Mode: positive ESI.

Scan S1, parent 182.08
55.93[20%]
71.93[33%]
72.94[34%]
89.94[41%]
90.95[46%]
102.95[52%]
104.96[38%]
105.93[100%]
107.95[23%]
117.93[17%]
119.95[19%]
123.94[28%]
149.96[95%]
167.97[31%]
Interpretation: Likely inorganic or metal-containing ion.

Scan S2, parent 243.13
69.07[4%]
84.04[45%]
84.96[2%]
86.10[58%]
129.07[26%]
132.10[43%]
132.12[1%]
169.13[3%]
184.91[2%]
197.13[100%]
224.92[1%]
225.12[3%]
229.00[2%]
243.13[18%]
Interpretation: Ion C11H19N2O4+, likely [M+H]+ of C11H18N2O4; structure open. Likely class: Carboxylic acids and derivatives.
Ranked candidates for C11H18N2O4 [M+H]+: 3-(5-butan-2-yl-3,6-dioxopiperazin-2-yl)propanoic acid, CCC(C)C1NC(=O)C(CCC(=O)O)NC1=O (0.07); PyroglutamylIsoleucine, CCC(C)C(NC(=O)C1CCC(=O)N1)C(=O)O (0.06); Pyroglutamylleucine, CC(C)CC(NC(=O)C1CCC(=O)N1)C(=O)O (0.05); something else (0.82)

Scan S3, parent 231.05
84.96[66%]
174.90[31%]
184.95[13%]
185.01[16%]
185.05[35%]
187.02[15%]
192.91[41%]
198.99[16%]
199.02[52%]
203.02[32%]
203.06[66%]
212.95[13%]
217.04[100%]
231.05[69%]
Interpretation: Likely calcium adduct ion: CaC9H14NO2Na+.

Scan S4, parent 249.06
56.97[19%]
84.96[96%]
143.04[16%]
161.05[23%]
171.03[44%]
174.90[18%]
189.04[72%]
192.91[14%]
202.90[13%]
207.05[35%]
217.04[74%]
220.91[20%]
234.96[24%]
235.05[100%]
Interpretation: Likely calcium adduct ion: CaC8H17O6+.

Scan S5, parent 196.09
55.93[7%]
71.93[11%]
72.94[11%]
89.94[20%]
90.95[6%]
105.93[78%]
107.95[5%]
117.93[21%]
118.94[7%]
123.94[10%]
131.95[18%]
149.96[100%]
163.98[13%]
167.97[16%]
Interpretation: Likely inorganic or metal-containing ion.

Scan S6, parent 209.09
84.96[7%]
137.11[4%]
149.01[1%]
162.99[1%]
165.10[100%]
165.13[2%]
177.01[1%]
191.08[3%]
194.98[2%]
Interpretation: Ion formula probably C10H13N2O3+.

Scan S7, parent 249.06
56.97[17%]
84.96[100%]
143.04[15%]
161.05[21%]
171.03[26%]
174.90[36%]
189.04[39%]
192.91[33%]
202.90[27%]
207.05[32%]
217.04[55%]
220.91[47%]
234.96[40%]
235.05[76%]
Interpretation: Likely calcium adduct ion: CaC8H17O6+.

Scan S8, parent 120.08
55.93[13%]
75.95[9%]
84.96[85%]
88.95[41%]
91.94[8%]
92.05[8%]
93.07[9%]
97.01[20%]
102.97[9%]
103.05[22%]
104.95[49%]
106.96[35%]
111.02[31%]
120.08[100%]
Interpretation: Composition C8H10N+; not identified further. A better scan would help confirm this.

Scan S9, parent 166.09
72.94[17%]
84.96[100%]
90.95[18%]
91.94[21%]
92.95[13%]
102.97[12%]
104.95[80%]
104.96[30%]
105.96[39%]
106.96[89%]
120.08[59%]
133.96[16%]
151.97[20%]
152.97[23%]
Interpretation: Ion C9H12NO2+, likely [M+H]+ of C9H11NO2; structure open.

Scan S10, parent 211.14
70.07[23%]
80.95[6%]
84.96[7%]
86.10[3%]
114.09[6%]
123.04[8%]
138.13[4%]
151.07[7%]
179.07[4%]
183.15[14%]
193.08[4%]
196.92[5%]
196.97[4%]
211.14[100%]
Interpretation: Tentatively Cyclo(proline-leucine), CC(C)CC1NC(=O)C2CCCN2C1=O or a related isomer (C11H18N2O2, [M+H]+). Likely class: Carboxylic acids and derivatives.
Ranked candidates for C11H18N2O2 [M+H]+: Cyclo(proline-leucine), CC(C)CC1NC(=O)C2CCCN2C1=O (0.39); something else (0.61)

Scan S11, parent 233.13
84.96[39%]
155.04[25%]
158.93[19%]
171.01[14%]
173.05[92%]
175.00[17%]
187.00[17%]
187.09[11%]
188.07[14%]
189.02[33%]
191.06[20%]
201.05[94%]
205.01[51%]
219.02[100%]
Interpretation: Composition C11H18N2NaO2+; not identified further. Another ion of the same compound would help confirm this.

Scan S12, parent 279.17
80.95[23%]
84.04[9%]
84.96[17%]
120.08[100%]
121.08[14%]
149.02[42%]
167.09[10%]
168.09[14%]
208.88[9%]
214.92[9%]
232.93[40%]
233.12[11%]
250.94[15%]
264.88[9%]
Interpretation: Ion formula probably C15H23N2O3+. Likely class: Carboxylic acids and derivatives.

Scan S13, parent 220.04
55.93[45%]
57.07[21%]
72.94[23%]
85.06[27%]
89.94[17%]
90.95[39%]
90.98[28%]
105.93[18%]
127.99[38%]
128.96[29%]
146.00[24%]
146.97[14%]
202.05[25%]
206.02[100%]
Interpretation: Likely iron adduct ion: FeC8H15NONa+.

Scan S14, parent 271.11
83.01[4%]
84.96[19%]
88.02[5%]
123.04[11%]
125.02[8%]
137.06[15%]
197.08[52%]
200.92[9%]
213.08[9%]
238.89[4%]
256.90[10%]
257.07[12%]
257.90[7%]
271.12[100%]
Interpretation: Ion formula probably C11H20NaO6+.

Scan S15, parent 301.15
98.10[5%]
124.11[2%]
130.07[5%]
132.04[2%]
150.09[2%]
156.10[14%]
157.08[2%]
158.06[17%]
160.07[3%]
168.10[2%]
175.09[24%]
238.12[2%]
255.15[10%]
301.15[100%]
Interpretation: [M+H]+ of C17H20N2O3; best candidate, uncertain: O=C(O)C1CC2(C(=O)Nc3ccccc32)C2(CCCCC2)N1.
Ranked candidates for C17H20N2O3 [M+H]+: O=C(O)C1CC2(C(=O)Nc3ccccc32)C2(CCCCC2)N1 (0.59); something else (0.41)
